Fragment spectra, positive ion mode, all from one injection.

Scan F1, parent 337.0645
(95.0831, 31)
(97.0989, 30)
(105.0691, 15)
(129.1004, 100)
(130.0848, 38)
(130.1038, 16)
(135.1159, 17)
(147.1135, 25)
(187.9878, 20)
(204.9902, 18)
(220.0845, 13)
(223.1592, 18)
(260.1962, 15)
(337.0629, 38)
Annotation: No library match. No formula scored well. By mass alone: 97.0989 C7H13+. Retention 461 s.

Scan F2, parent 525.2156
(110.0580, 5) = C6H8NO+
(128.0692, 41) = C6H10NO2+
(129.0999, 6) = C6H13N2O+
(136.0737, 20) = C8H10NO+
(144.0794, 100) = C10H10N+
(145.0840, 8)
(146.0800, 8) = C6H12NO3+
(170.0811, 59) = C8H12NO3+
(188.0913, 22) = C8H14NO4+
(195.0580, 42) = C9H11N2OS+
(338.1321, 64)
(339.1350, 20)
(522.2582, 10)
(525.2159, 92) = precursor
Annotation: C27H33N4O5S+; most likely C27H32N4O5S as [M+H]+. No structure assigned. Likely class: Organooxygen compounds. Retention 424 s.

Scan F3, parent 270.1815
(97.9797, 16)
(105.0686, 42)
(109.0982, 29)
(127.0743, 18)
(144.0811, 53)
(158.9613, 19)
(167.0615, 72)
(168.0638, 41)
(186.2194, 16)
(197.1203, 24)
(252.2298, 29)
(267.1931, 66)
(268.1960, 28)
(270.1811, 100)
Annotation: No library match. No formula scored well. Retention 555 s.

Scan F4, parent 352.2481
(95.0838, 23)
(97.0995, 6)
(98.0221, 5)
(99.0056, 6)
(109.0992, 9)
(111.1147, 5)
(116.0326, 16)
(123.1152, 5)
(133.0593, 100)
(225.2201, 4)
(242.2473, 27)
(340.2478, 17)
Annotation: Best ion formula, uncertain: C20H34NO4+. This scan alone may not settle the call. Much of the strong signal is not assigned to this ion. Retention 615 s.

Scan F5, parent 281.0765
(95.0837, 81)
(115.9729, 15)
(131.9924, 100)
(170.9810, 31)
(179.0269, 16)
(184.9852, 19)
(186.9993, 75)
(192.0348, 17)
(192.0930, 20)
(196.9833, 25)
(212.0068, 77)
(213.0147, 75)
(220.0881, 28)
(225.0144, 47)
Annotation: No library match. Ranked ion formulas (unconfirmed): C13H17N2OS2+ 0.56. The first would be C13H16N2OS2 as [M+H]+. Assuming C13H17N2OS2+: peaks explained: 225.0144 C9H9N2OS2+, 213.0147 C8H9N2OS2+, 196.9833 C7H5N2OS2+, 186.9993 C6H7N2OS2+, 179.0269 C8H7N2OS+, 131.9924 C4H6NS2+, 95.0837 C7H11+. Mass differences fit C4H8 to 225.0144, C5H8 to 213.0147. Retention 492 s.

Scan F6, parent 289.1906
(95.0832, 54) = C7H11+
(109.0972, 17)
(120.0797, 100) = C8H10N+
(129.1011, 64) = C6H13N2O+
(130.0638, 21) = C9H8N+
(132.0799, 14) = C9H10N+
(133.0605, 22)
(134.0647, 17)
(144.0112, 17)
(144.0801, 32) = C10H10N+
(157.0834, 16)
(160.0746, 71) = C10H10NO+
(174.1096, 13)
(177.1019, 56) = C10H13N2O+
Annotation: Best ion formula, uncertain: C17H25N2O2+. Retention 433 s.

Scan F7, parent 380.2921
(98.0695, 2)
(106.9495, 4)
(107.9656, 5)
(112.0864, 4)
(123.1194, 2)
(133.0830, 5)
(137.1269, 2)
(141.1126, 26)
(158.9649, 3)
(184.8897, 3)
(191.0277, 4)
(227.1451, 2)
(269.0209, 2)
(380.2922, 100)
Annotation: C24H39NNaO+; most likely C24H39NO as [M+Na]+. No structure assigned. Another ion of the same compound would help confirm this. Retention 779 s.

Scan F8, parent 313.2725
(95.0839, 75) = C7H11+
(97.0991, 87) = C7H13+
(99.1145, 17) = C7H15+
(103.0741, 21) = C5H11O2+
(105.0681, 9) = C8H9+
(109.0998, 45) = C8H13+
(111.1153, 28) = C8H15+
(123.1158, 20) = C9H15+
(125.0947, 8) = C8H13O+
(125.1303, 12) = C9H17+
(165.1623, 6) = C12H21+
(239.2369, 12) = C16H31O+ loss of C3H6O2
(257.2454, 29) = C16H33O2+ loss of C3H4O
(313.2718, 100) = precursor
Annotation: Likely the lipid MG 16:0 (C19H38O4, [M+H-H2O]+). Retention 745 s.

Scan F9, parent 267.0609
(114.9661, 15) = C4H3S2+
(131.9922, 45) = C4H6NS2+
(141.9763, 17) = C5H4NS2+
(170.9813, 33)
(171.9889, 14)
(183.9882, 15) = C7H6NOS2+ loss of C5H9N
(184.9840, 100) = C6H5N2OS2+ loss of C6H10
(185.9895, 14)
(196.9835, 75) = C7H5N2OS2+ loss of C5H10
(211.0000, 20)
(212.0073, 55)
(213.0144, 13) = C8H9N2OS2+ loss of C4H6
(225.0163, 17)
(267.0617, 37) = precursor
Annotation: Best ion formula, uncertain: C12H15N2OS2+. Retention 452 s.

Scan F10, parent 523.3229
(159.0648, 9) = C7H11O4+
(181.0467, 2)
(265.2521, 3) = C18H33O+
(298.3491, 2)
(365.2650, 8)
(366.2660, 2)
(381.3002, 10) = C23H41O4+
(382.3026, 5)
(383.3050, 3)
(403.2815, 5)
(463.3020, 41)
(464.3064, 10)
(465.3054, 3)
(523.3235, 100) = precursor
Annotation: Tentatively 2,3-diacetyloxypropyl 12-acetyloxyoctadecanoate, CCCCCCC(CCCCCCCCCCC(=O)OCC(COC(C)=O)OC(C)=O)OC(C)=O or a related isomer (C27H48O8, [M+Na]+). Retention 806 s.
Possible structures for C27H48O8 [M+Na]+ (probability): 2,3-diacetyloxypropyl 12-acetyloxyoctadecanoate, CCCCCCC(CCCCCCCCCCC(=O)OCC(COC(C)=O)OC(C)=O)OC(C)=O: 37%; 1,3-diacetyloxypropan-2-yl 12-acetyloxyoctadecanoate, CCCCCCC(CCCCCCCCCCC(=O)OC(COC(C)=O)COC(C)=O)OC(C)=O: 7%; CCCCCCCC(CCCCCCCCCC(=O)OCC(COC(C)=O)OC(C)=O)OC(C)=O: 6%; 2,3-diacetyloxypropyl 3-acetyloxyoctadecanoate, CCCCCCCCCCCCCCCC(CC(=O)OCC(COC(C)=O)OC(C)=O)OC(C)=O: 3%; none of these: 47%

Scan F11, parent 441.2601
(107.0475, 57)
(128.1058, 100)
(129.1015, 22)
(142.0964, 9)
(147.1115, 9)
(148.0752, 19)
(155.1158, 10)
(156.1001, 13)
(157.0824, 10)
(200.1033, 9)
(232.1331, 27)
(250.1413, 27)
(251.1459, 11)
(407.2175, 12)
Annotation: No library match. No formula scored well. Retention 477 s.

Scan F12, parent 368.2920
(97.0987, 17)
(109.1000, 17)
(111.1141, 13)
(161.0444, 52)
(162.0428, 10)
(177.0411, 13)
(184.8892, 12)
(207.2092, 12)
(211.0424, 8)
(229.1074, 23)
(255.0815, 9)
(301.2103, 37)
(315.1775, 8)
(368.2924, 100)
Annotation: The ion is C23H39NNaO+. Another ion of the same compound would help confirm this. Retention 791 s.

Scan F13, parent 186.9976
(98.0038, 16) = C4H4NS+ loss of C2H3NOS
(99.0105, 14)
(100.9505, 14) = C3HS2+ loss of C3H6N2O
(105.0682, 35)
(115.0301, 19) = C4H7N2S+ loss of C2OS
(125.0151, 26) = C5H5N2S+ loss of CH2OS
(126.0227, 19)
(126.9648, 13) = C5H3S2+ loss of CH4N2O
(129.9773, 15) = C4H4NS2+ loss of C2H3NO
(143.0258, 14) = C5H7N2OS+ loss of CS
(153.0107, 31) = C6H5N2OS+ loss of H2S
(154.0188, 100)
(171.9759, 26)
(186.9995, 73) = precursor
Annotation: C6H7N2OS2+; most likely C6H6N2OS2 as [M+H]+. No structure assigned. Retention 455 s.

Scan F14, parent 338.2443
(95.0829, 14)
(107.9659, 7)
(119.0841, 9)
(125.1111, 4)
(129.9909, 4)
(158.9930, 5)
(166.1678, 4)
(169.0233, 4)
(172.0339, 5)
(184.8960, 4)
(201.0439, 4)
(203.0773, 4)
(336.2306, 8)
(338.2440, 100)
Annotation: The ion is C21H33NNaO+. Another ion of the same compound would help confirm this. Retention 696 s.

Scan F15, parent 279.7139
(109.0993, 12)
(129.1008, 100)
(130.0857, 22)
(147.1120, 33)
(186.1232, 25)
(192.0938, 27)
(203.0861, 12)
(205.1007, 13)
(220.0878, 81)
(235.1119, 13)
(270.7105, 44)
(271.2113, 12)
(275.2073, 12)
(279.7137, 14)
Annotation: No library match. No formula scored well. Retention 436 s.

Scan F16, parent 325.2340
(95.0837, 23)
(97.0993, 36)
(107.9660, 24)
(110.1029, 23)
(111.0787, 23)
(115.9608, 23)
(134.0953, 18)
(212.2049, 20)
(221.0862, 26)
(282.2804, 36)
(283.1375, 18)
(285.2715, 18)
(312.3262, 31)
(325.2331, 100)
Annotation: Best ion formula, uncertain: C17H34NaO4+. Another ion of the same compound would help confirm this. Much of the strong signal is not assigned to this ion. Retention 682 s.

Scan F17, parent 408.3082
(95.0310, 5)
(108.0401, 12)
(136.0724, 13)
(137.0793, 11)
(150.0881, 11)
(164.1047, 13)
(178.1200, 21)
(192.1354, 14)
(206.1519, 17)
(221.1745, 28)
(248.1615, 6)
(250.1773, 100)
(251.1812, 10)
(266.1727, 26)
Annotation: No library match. Ranked ion formulas (unconfirmed): C24H42NO4+ 0.87. Assuming C24H42NO4+: assigned ions: 266.1727 C15H24NO3+, 250.1773 C15H24NO2+, 248.1615 C15H22NO2+, 221.1745 C11H25O4+, 206.1519 C13H20NO+, 192.1354 C12H18NO+, 178.1200 C11H16NO+, 164.1047 C10H14NO+, 137.0793 C5H13O4+. Retention 772 s.

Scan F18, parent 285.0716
(153.0105, 8) = C6H5N2OS+
(154.0180, 13)
(184.9835, 11) = C6H5N2OS2+
(185.9912, 13)
(186.9993, 100) = C6H7N2OS2+ loss of C6H10O
(188.0016, 9)
(188.9953, 8)
(192.0928, 4)
(196.9838, 8) = C7H5N2OS2+ loss of C5H12O
(212.0075, 6)
(220.0875, 4)
(267.0621, 13) = C12H15N2OS2+ loss of H2O
Annotation: [M+H]+ of C12H16N2O2S2; best candidate, uncertain: CCCCCC(=O)Nc1c2sscc-2n(C)c1=O. Retention 450 s.
Possible structures for C12H16N2O2S2 [M+H]+ (probability): CCCCCC(=O)Nc1c2sscc-2n(C)c1=O: 65%; CCC(C)CC(=O)Nc1c2sscc-2n(C)c1=O: 6%; none of these: 29%

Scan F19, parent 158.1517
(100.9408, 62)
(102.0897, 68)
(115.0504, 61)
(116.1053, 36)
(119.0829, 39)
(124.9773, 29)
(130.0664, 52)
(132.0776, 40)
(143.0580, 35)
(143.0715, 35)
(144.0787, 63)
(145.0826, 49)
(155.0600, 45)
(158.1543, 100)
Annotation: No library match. No formula scored well. Mass differences fit C3H6 to 116.1053, C4H8 to 102.0897. Retention 432 s.

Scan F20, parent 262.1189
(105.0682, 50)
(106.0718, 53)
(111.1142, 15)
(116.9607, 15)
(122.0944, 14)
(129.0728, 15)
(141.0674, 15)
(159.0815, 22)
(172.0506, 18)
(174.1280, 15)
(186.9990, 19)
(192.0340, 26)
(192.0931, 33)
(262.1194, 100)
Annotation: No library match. No formula scored well. By mass alone: 111.1142 C8H15+. Retention 448 s.

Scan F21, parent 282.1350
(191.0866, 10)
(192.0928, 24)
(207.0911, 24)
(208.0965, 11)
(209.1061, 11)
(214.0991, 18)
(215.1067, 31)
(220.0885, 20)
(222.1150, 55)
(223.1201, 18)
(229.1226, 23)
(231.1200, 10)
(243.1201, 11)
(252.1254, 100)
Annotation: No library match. No formula scored well. Mass differences fit CH2O to 252.1254, C2H4O2 to 222.1150. Retention 735 s.

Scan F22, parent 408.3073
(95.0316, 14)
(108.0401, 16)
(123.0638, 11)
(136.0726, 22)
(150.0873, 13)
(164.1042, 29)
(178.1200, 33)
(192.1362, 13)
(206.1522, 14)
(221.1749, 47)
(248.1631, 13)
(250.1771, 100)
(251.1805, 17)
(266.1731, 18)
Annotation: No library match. Ranked ion formulas (unconfirmed): C24H42NO4+ 0.63. Assuming C24H42NO4+: peaks explained: 266.1731 C15H24NO3+, 250.1771 C15H24NO2+, 248.1631 C15H22NO2+, 206.1522 C13H20NO+, 192.1362 C12H18NO+, 178.1200 C11H16NO+, 164.1042 C10H14NO+, 123.0638 C4H11O4+, 95.0316 C2H7O4+. Retention 784 s.

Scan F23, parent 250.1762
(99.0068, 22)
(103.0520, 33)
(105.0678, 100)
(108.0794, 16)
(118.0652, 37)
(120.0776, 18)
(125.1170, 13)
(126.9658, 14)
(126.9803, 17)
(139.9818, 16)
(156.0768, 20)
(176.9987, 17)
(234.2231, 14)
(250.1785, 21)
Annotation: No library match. Ranked ion formulas (unconfirmed): C15H24NO2+ 0.18. Retention 773 s.

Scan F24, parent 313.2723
(95.0834, 67) = C7H11+
(96.0869, 5)
(97.0994, 20) = C7H13+
(99.1140, 6) = C7H15+
(103.0733, 9) = C5H11O2+
(109.0991, 27) = C8H13+
(117.0885, 5) = C6H13O2+
(123.1152, 12) = C9H15+
(125.0960, 4) = C8H13O+
(137.1315, 4) = C10H17+
(239.2368, 10) = C16H31O+ loss of C3H6O2
(257.2466, 19) = C16H33O2+ loss of C3H4O
(258.2509, 4)
(313.2723, 100) = precursor
Annotation: Likely the lipid MG 16:0 (C19H38O4, [M+H-H2O]+). Retention 757 s.

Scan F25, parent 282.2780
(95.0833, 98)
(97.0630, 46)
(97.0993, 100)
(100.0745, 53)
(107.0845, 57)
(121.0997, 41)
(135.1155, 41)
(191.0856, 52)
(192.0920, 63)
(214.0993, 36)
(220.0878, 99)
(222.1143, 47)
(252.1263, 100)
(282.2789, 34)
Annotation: The ion is C18H36NO+. This scan alone may not settle the call. Much of the strong signal is not assigned to this ion. Retention 741 s.

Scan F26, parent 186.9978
(98.0041, 24) = C4H4NS+ loss of C2H3NOS
(99.0119, 16)
(100.9498, 28) = C3HS2+ loss of C3H6N2O
(102.9655, 14) = C3H3S2+ loss of C3H4N2O
(115.0310, 25) = C4H7N2S+ loss of C2OS
(117.9766, 12) = C3H4NS2+ loss of C3H3NO
(125.0155, 37) = C5H5N2S+ loss of CH2OS
(126.0231, 21)
(129.9772, 16) = C4H4NS2+ loss of C2H3NO
(143.0260, 22) = C5H7N2OS+ loss of CS
(153.0102, 71) = C6H5N2OS+ loss of H2S
(154.0180, 89)
(171.9759, 47)
(186.9993, 100) = precursor
Annotation: C6H7N2OS2+; most likely C6H6N2OS2 as [M+H]+. No structure assigned. Retention 491 s.

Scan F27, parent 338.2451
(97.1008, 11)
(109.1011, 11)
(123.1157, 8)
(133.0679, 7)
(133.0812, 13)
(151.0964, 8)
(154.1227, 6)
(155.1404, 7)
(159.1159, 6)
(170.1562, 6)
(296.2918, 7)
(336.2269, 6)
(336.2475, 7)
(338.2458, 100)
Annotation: The ion is C21H33NNaO+. Another ion of the same compound would help confirm this. Retention 694 s.

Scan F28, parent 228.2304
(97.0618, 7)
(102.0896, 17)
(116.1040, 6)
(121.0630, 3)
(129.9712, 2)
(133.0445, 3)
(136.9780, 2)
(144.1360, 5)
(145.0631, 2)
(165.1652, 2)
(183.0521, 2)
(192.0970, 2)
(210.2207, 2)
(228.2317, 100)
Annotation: Best ion formula, uncertain: C14H30NO+. Retention 656 s.

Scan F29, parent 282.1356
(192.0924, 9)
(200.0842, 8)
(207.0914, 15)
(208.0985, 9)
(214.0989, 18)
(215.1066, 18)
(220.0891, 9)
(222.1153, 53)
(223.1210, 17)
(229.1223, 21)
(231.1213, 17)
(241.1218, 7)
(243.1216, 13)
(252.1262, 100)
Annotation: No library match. Ranked ion formulas (unconfirmed): C14H21ClN3O+ 0.15. Mass differences fit CH2O to 252.1262, C2H4O2 to 222.1153. Retention 737 s.

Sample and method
Organism or sample type: Xenorhabdus
MS platform: impact
Preparation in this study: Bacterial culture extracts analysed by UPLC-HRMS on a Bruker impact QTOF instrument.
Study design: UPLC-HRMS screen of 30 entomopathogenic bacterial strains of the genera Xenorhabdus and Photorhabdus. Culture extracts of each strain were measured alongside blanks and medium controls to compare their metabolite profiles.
Study: Xenorhabdus Photorhabdus GoetheUni
Tags: Xenorhabdus, Photorhabus
